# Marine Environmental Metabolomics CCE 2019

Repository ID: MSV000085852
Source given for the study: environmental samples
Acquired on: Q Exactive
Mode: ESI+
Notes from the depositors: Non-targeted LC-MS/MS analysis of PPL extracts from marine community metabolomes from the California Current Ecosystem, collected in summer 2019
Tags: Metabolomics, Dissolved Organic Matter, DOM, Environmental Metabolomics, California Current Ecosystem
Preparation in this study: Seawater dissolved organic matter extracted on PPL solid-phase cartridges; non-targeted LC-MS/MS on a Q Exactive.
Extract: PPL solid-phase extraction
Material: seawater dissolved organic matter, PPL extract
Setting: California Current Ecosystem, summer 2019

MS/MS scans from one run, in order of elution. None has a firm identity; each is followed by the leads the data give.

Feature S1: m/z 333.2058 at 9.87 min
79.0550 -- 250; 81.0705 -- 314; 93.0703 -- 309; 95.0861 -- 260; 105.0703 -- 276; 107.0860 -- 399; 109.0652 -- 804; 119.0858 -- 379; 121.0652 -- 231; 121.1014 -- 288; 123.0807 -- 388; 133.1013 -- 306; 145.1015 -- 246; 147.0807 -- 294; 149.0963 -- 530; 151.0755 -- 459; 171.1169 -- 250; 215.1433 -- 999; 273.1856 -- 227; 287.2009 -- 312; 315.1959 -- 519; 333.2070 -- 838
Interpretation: Composition C20H29O4+; not identified further. A better scan would help confirm this. Confidence 0.98.
Assigned peaks: 333.2070 = precursor; 315.1959 = C20H27O3+; 287.2009 = C19H27O2+; 273.1856 = C18H25O2+; 215.1433 = C15H19O+; 171.1169 = C13H15+; 151.0755 = C9H11O2+; 149.0963 = C10H13O+; 147.0807 = C10H11O+; 123.0807 = C8H11O+; 121.1014 = C9H13+; 121.0652 = C8H9O+; 119.0858 = C9H11+; 109.0652 = C7H9O+; 107.0860 = C8H11+; 105.0703 = C8H9+; 95.0861 = C7H11+; 93.0703 = C7H9+; 81.0705 = C6H9+; 79.0550 = C6H7+

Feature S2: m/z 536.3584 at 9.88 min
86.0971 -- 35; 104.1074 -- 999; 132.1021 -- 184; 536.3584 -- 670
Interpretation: Composition C30H50NO7+; not identified further. A better scan would help confirm this. Confidence 0.92.
Assigned peaks: 536.3584 = precursor; 132.1021 = C6H14NO2+; 104.1074 = C5H14NO+

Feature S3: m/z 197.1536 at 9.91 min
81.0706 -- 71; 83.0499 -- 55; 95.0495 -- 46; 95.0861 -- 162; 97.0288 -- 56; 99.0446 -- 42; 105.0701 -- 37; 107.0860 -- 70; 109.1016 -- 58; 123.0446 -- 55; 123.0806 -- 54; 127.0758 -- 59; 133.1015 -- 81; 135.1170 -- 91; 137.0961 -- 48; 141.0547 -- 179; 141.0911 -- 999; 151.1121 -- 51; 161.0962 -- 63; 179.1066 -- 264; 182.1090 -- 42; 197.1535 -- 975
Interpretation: Ion C12H21O2+, likely [M+H]+ of C12H20O2; structure open. Confidence 0.90.
Assigned peaks: 197.1535 = precursor; 151.1121 = C10H15O+; 141.0911 = C8H13O2+; 137.0961 = C9H13O+; 135.1170 = C10H15+; 127.0758 = C7H11O2+; 123.0806 = C8H11O+; 109.1016 = C8H13+; 107.0860 = C8H11+; 99.0446 = C5H7O2+; 97.0288 = C5H5O2+; 95.0861 = C7H11+; 95.0495 = C6H7O+; 83.0499 = C5H7O+; 81.0706 = C6H9+

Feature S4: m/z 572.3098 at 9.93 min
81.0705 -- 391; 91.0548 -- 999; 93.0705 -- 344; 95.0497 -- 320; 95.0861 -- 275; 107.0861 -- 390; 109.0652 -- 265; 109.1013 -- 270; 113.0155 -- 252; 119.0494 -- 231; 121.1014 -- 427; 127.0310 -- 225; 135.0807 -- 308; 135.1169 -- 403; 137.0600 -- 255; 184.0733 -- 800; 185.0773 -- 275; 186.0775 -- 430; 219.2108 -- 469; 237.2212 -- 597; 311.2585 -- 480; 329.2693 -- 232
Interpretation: Low-mass fragments fit 135.1169 C10H15+, 135.0807 C9H11O+, 121.1014 C9H13+, 109.1013 C8H13+, 109.0652 C7H9O+, 107.0861 C8H11+, 95.0861 C7H11+, 95.0497 C6H7O+, 93.0705 C7H9+, 91.0548 C7H7+, 81.0705 C6H9+.

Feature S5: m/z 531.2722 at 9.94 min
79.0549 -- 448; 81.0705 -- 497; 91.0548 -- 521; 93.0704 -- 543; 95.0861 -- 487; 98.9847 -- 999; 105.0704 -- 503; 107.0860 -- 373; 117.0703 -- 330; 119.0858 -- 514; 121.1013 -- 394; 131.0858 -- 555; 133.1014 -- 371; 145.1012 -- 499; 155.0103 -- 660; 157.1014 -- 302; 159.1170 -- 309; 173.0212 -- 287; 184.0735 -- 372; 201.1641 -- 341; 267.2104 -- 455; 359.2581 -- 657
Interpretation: Low-mass fragments fit 159.1170 C12H15+, 157.1014 C12H13+, 131.0858 C10H11+, 121.1013 C9H13+, 119.0858 C9H11+, 117.0703 C9H9+, 107.0860 C8H11+, 105.0704 C8H9+, 95.0861 C7H11+, 93.0704 C7H9+, 91.0548 C7H7+, 81.0705 C6H9+, 79.0549 C6H7+.

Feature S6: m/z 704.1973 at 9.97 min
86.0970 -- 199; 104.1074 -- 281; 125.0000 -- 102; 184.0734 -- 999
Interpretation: Low-mass fragments fit 104.1074 C5H14NO+, 86.0970 C5H12N+.

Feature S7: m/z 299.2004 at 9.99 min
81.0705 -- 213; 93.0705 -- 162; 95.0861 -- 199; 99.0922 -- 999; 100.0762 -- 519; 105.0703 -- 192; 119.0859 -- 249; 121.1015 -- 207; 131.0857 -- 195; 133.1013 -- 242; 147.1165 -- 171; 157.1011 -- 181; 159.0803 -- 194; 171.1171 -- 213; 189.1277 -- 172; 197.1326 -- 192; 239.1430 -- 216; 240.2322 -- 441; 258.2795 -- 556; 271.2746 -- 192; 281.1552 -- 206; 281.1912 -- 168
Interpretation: Composition C20H27O2+; not identified further. Confidence 1.00.
Assigned peaks: 281.1912 = C20H25O+; 239.1430 = C17H19O+; 197.1326 = C15H17+; 189.1277 = C13H17O+; 171.1171 = C13H15+; 159.0803 = C11H11O+; 157.1011 = C12H13+; 147.1165 = C11H15+; 131.0857 = C10H11+; 121.1015 = C9H13+; 119.0859 = C9H11+; 105.0703 = C8H9+; 95.0861 = C7H11+; 93.0705 = C7H9+; 81.0705 = C6H9+

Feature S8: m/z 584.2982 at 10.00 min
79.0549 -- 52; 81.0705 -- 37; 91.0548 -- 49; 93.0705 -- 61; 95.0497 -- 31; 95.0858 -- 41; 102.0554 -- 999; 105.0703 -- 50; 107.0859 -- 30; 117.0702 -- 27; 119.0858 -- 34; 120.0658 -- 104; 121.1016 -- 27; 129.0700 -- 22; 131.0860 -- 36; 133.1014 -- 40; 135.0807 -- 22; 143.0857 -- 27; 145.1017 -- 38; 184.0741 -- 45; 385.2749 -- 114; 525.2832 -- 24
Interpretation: Tentative composition C29H47NO9P+. A better scan would help confirm this. Confidence 0.78.
Assigned peaks: 385.2749 = C25H37O3+; 184.0741 = C5H15NO4P+; 120.0658 = C4H10NO3+; 105.0703 = C8H9+; 102.0554 = C4H8NO2+; 95.0858 = C7H11+; 93.0705 = C7H9+; 91.0548 = C7H7+; 79.0549 = C6H7+

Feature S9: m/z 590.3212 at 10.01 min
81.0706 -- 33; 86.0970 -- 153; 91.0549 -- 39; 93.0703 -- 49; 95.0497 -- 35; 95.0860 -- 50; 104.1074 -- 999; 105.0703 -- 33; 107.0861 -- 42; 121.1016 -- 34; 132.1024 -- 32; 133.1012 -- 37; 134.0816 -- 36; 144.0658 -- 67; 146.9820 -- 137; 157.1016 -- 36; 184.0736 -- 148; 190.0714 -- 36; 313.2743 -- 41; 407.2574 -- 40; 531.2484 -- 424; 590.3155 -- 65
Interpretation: A weak lead: LPC 22:6, C30H50NO7P, [M+Na]+. Confidence 0.66.
Assigned peaks: 531.2484 = C27H41NaO7P+; 313.2743 = C19H37O3+; 146.9820 = C2H5NaO4P+; 144.0658 = C6H10NO3+; 107.0861 = C8H11+; 104.1074 = C5H14NO+; 95.0860 = C7H11+; 93.0703 = C7H9+; 86.0970 = C5H12N+

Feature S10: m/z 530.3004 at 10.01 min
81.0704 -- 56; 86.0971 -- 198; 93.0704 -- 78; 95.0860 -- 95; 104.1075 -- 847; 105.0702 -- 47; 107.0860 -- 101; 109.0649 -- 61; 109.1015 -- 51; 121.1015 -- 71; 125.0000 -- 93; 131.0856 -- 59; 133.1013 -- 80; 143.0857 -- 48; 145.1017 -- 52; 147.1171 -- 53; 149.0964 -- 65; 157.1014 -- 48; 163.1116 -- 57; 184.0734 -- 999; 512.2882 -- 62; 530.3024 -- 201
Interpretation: Candidate ion formulas, none certain: C32H40N3O4+, score 0.54. If right, neutral C32H39N3O4, [M+H]+. If C32H40N3O4+: assigned ions: 163.1116 C11H15O+, 157.1014 C12H13+, 149.0964 C10H13O+, 147.1171 C11H15+, 143.0857 C11H11+, 131.0856 C10H11+, 121.1015 C9H13+, 109.1015 C8H13+, 109.0649 C7H9O+, 107.0860 C8H11+, 105.0702 C8H9+, 104.1075 C5H14NO+, 95.0860 C7H11+, 93.0704 C7H9+, 86.0971 C5H12N+, 81.0704 C6H9+.

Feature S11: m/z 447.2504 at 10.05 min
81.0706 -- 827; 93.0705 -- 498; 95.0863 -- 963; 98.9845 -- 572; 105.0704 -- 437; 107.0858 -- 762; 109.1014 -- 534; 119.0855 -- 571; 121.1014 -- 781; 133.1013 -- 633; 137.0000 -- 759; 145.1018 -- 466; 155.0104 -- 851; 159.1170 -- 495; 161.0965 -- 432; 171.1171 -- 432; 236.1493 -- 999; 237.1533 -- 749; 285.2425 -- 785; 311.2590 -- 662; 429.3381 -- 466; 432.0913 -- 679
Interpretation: Tentative composition C22H40O7P+. A better scan would help confirm this. Confidence 0.76.
Assigned peaks: 311.2590 = C19H35O3+; 285.2425 = C17H33O3+; 171.1171 = C13H15+; 161.0965 = C11H13O+; 159.1170 = C12H15+; 155.0104 = C3H8O5P+; 137.0000 = C3H6O4P+; 121.1014 = C9H13+; 119.0855 = C9H11+; 109.1014 = C8H13+; 107.0858 = C8H11+; 105.0704 = C8H9+; 98.9845 = H4O4P+; 95.0863 = C7H11+; 93.0705 = C7H9+; 81.0706 = C6H9+

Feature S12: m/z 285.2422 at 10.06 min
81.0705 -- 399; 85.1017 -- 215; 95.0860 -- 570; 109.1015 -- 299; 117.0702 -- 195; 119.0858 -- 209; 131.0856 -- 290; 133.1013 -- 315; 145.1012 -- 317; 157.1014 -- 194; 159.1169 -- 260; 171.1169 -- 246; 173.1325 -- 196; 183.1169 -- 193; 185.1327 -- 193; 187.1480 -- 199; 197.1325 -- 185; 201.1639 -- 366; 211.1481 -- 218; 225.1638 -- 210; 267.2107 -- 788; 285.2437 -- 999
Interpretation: Composition C17H33O3+; not identified further. A better scan would help confirm this. Confidence 0.98.
Assigned peaks: 285.2437 = precursor; 201.1639 = C15H21+; 187.1480 = C14H19+; 131.0856 = C10H11+; 119.0858 = C9H11+; 117.0702 = C9H9+; 109.1015 = C8H13+; 95.0860 = C7H11+; 85.1017 = C6H13+; 81.0705 = C6H9+

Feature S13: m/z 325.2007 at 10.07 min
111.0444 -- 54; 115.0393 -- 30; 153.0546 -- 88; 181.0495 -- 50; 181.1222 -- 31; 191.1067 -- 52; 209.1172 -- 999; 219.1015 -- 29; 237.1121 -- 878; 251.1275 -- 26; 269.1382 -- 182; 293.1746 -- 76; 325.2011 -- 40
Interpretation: Ion C18H29O5+, likely [M+H]+ of C18H28O5; structure open. Confidence 0.84.
Assigned peaks: 325.2011 = precursor; 293.1746 = C17H25O4+; 269.1382 = C14H21O5+; 237.1121 = C13H17O4+; 209.1172 = C12H17O3+; 191.1067 = C12H15O2+; 181.0495 = C9H9O4+; 153.0546 = C8H9O3+; 111.0444 = C6H7O2+

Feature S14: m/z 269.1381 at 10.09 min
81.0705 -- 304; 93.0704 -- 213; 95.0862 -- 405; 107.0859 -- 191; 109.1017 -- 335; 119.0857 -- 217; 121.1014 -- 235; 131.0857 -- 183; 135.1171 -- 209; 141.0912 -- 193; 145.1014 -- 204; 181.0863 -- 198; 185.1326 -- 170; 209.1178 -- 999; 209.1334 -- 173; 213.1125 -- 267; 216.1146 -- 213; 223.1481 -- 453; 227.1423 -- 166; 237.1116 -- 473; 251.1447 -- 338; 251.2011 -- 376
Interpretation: Tentative composition C14H21O5+. Confidence 0.81.
Chance of each structure for C14H20O5 [M+H]+: CC(=O)OC1C2CCC3C(C)OC(=O)C31CC2(C)O 0.09; (1-acetyloxy-4-hydroxy-2-adamantyl) acetate, CC(=O)OC1C2CC3CC(CC1(OC(C)=O)C3)C2O 0.04; none of these 0.87
Assigned peaks: 216.1146 = C14H16O2+•; 213.1125 = C11H17O4+; 209.1178 = C12H17O3+; 181.0863 = C10H13O3+; 141.0912 = C8H13O2+; 135.1171 = C10H15+; 131.0857 = C10H11+; 121.1014 = C9H13+; 119.0857 = C9H11+; 109.1017 = C8H13+; 107.0859 = C8H11+; 95.0862 = C7H11+; 93.0704 = C7H9+; 81.0705 = C6H9+

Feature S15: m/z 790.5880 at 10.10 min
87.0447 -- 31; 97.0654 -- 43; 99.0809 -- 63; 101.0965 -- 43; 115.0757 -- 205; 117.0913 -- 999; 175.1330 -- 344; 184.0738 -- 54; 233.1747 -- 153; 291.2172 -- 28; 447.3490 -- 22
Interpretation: Likely CC(O)COC(C)COC(C)COC(C)COC(C)COC(C)COC(C)COC(C)COC(C)COC(C)COC(C)COC(C)COC(C)CO (C39H80O14, [M+NH4]+). Class: Organooxygen compounds. Confidence 0.76.
Chance of each structure for C39H80O14 [M+NH4]+: CC(O)COC(C)COC(C)COC(C)COC(C)COC(C)COC(C)COC(C)COC(C)COC(C)COC(C)COC(C)COC(C)CO 0.76; none of these 0.24
Assigned peaks: 233.1747 = C12H25O4+; 175.1330 = C9H19O3+; 117.0913 = C6H13O2+; 115.0757 = C6H11O2+; 101.0965 = C6H13O+; 99.0809 = C6H11O+; 97.0654 = C6H9O+

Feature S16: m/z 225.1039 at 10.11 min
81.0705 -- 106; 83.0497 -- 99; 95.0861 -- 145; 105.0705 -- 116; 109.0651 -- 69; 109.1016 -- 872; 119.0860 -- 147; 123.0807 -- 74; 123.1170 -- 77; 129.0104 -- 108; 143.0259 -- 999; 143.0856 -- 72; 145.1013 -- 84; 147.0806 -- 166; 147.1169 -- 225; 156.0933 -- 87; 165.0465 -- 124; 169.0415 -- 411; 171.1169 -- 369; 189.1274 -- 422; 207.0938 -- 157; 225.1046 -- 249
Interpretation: Ion C13H18ClO+, likely [M+H]+ of C13H17ClO; structure open. Confidence 0.79.
Assigned peaks: 225.1046 = precursor; 207.0938 = C13H16Cl+; 189.1274 = C13H17O+; 171.1169 = C13H15+; 169.0415 = C9H10ClO+; 165.0465 = C10H10Cl+; 147.1169 = C11H15+; 147.0806 = C10H11O+; 143.0856 = C11H11+; 143.0259 = C7H8ClO+; 129.0104 = C6H6ClO+; 123.1170 = C9H15+; 123.0807 = C8H11O+; 119.0860 = C9H11+; 109.1016 = C8H13+; 109.0651 = C7H9O+; 105.0705 = C8H9+; 95.0861 = C7H11+; 83.0497 = C5H7O+; 81.0705 = C6H9+

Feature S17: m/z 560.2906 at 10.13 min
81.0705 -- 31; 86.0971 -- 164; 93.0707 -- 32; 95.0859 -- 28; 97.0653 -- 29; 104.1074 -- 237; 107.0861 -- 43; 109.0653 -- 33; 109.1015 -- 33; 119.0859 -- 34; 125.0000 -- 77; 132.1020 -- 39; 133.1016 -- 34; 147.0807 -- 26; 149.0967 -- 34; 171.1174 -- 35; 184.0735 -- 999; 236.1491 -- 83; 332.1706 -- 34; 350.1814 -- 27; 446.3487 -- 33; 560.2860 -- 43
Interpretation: Low-mass fragments fit 104.1074 C5H14NO+, 86.0971 C5H12N+. Candidate ion formulas, none certain: C27H48NO7P2+, score 0.13.

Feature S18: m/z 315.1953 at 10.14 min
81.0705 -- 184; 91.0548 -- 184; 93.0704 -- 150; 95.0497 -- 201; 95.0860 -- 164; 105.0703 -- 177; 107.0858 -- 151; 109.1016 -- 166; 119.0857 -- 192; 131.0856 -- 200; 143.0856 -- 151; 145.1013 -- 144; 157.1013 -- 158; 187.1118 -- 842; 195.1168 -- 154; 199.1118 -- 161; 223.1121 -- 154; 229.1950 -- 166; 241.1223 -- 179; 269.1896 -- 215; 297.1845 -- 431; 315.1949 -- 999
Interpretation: Likely 4-Oxoretinoic acid, CC(C=CC1=C(C)C(=O)CCC1(C)C)=CC=CC(C)=CC(=O)O or a close isomer (C20H26O3, [M+H]+). Confidence 0.80.
Chance of each structure for C20H26O3 [M+H]+: 4-Oxoretinoic acid, CC(C=CC1=C(C)C(=O)CCC1(C)C)=CC=CC(C)=CC(=O)O 0.44; none of these 0.56
Assigned peaks: 315.1949 = precursor; 241.1223 = C16H17O2+; 229.1950 = C17H25+; 199.1118 = C14H15O+; 195.1168 = C15H15+; 187.1118 = C13H15O+; 157.1013 = C12H13+; 143.0856 = C11H11+; 131.0856 = C10H11+; 119.0857 = C9H11+; 109.1016 = C8H13+; 107.0858 = C8H11+; 105.0703 = C8H9+; 95.0860 = C7H11+; 95.0497 = C6H7O+; 93.0704 = C7H9+; 91.0548 = C7H7+; 81.0705 = C6H9+

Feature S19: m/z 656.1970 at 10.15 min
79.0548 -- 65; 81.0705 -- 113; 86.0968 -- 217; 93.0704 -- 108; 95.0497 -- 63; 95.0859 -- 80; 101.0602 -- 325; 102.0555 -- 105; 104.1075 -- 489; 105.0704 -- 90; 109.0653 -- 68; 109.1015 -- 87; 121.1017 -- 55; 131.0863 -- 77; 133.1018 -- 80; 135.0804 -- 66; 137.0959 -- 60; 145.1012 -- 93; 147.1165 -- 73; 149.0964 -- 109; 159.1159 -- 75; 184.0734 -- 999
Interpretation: Candidate ion formulas, none certain: C32H34NO14+, score 0.71. If C32H34NO14+: fragment formulas: 149.0964 C10H13O+, 147.1165 C11H15+, 137.0959 C9H13O+, 135.0804 C9H11O+, 131.0863 C10H11+, 121.1017 C9H13+, 109.1015 C8H13+, 109.0653 C7H9O+, 105.0704 C8H9+, 101.0602 C5H9O2+, 95.0859 C7H11+, 95.0497 C6H7O+, 93.0704 C7H9+, 81.0705 C6H9+, 79.0548 C6H7+.

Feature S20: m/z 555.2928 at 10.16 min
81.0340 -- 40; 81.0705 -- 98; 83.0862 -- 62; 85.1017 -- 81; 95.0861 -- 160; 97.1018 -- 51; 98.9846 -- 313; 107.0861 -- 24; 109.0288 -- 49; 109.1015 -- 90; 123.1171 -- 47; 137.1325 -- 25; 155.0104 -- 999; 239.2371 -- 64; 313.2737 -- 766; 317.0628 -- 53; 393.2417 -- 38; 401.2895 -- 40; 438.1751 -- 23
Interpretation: Probably LPI 16:0, C25H49O12P, as [M+H-H2O]+. Confidence 0.82.
Assigned peaks: 313.2737 = C19H37O3+; 239.2371 = C16H31O+; 155.0104 = C3H8O5P+; 123.1171 = C9H15+; 109.1015 = C8H13+; 109.0288 = C6H5O2+; 98.9846 = H4O4P+; 97.1018 = C7H13+; 95.0861 = C7H11+; 85.1017 = C6H13+; 83.0862 = C6H11+; 81.0705 = C6H9+; 81.0340 = C5H5O+

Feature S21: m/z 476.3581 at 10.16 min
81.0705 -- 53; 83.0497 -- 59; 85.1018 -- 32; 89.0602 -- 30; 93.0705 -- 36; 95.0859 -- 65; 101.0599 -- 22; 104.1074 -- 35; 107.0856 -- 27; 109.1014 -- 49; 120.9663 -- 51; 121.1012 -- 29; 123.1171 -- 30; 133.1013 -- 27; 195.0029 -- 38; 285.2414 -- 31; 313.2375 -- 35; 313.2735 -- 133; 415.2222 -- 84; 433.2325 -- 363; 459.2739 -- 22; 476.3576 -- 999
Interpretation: Tentative composition C25H50NO7+. A better scan would help confirm this.

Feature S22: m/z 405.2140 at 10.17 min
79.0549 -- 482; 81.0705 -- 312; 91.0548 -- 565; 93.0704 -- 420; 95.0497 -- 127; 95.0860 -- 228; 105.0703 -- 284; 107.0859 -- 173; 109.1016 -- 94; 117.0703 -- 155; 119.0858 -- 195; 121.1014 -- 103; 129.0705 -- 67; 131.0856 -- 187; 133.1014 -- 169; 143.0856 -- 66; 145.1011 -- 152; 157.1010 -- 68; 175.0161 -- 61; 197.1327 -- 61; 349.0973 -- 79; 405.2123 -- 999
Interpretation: Low-mass fragments fit 143.0856 C11H11+, 131.0856 C10H11+, 129.0705 C10H9+, 121.1014 C9H13+, 119.0858 C9H11+, 117.0703 C9H9+, 109.1016 C8H13+, 107.0859 C8H11+, 105.0703 C8H9+, 95.0860 C7H11+, 95.0497 C6H7O+, 93.0704 C7H9+, 91.0548 C7H7+, 81.0705 C6H9+, 79.0549 C6H7+.
